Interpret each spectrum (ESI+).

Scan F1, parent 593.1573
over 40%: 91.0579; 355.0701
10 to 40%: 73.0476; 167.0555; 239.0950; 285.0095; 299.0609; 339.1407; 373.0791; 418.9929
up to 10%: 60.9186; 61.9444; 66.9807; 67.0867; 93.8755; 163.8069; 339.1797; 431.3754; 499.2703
Reads as siloxane background ion. Confidence 0.95. Retention 16 s.

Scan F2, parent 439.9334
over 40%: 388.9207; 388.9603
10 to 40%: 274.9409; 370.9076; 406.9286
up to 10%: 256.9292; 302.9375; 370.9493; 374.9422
Reads as inorganic or metal-containing ion. Confidence 0.80. Retention 103 s.

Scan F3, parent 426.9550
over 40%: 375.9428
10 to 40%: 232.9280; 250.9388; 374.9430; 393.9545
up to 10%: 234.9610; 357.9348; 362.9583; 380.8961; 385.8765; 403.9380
Reads as inorganic or metal-containing ion. Confidence 0.80. Retention 103 s.

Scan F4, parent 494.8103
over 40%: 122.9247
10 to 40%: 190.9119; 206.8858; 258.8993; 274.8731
Reads as inorganic or metal-containing ion. Confidence 0.80. Retention 106 s.

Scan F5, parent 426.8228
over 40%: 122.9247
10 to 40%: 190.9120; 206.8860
Reads as inorganic or metal-containing ion. Confidence 0.80. Retention 106 s.

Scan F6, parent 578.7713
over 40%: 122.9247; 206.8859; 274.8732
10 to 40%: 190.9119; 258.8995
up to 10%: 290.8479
Reads as inorganic or metal-containing ion. Confidence 0.80. Retention 106 s.

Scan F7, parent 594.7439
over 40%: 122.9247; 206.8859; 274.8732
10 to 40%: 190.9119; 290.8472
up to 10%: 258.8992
Reads as inorganic or metal-containing ion. Confidence 0.80. Retention 107 s.

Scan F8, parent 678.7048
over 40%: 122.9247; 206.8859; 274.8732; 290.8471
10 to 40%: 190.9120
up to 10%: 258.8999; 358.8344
Reads as inorganic or metal-containing ion. Confidence 0.80. Retention 107 s.

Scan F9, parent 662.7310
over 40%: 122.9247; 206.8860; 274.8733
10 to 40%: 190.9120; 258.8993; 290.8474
Reads as inorganic or metal-containing ion. Confidence 0.80. Retention 107 s.

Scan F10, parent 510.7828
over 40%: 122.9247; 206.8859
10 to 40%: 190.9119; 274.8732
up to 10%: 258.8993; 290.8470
Reads as inorganic or metal-containing ion. Confidence 0.80. Retention 107 s.

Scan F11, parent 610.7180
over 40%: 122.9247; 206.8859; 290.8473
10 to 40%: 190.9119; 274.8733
Reads as inorganic or metal-containing ion. Confidence 0.80. Retention 108 s.

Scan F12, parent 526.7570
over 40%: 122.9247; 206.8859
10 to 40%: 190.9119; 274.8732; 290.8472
Reads as inorganic or metal-containing ion. Confidence 0.80. Retention 108 s.

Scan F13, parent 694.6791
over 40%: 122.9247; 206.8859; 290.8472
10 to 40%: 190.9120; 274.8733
Reads as inorganic or metal-containing ion. Confidence 0.80. Retention 108 s.

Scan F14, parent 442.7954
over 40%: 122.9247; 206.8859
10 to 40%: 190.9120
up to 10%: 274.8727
Reads as inorganic or metal-containing ion. Confidence 0.80. Retention 109 s.

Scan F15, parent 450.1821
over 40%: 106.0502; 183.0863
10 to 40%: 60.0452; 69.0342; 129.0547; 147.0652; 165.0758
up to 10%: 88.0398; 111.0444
Fragments with one fitting formula: 165.0758 C6H13O5+, 147.0652 C6H11O4+, 129.0547 C6H9O3+, 111.0444 C6H7O2+, 106.0502 C3H8NO3+. Candidate ion formulas, none certain: C15H32NO14+ (score 0.48, explains 73%). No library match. Retention 110 s.

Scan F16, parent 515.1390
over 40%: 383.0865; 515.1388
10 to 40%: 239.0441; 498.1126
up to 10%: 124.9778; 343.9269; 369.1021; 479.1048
Losses from the precursor: NH3 to 498.1126. Candidate ion formulas, none certain: C24H24FN4O6S+ (score 0.22, explains 78%). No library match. Retention 110 s.

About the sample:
Source: Kerria japonica
Mass spectrometer: Orbitrap Fusion
Preparation in this study: Methanolic extracts of plant tissue analysed on an Orbitrap Fusion mass spectrometer.
This injection: material: leaf; method: Orbitrap Fusion; extract: methanol
Project: Moroidin producing plant extracts
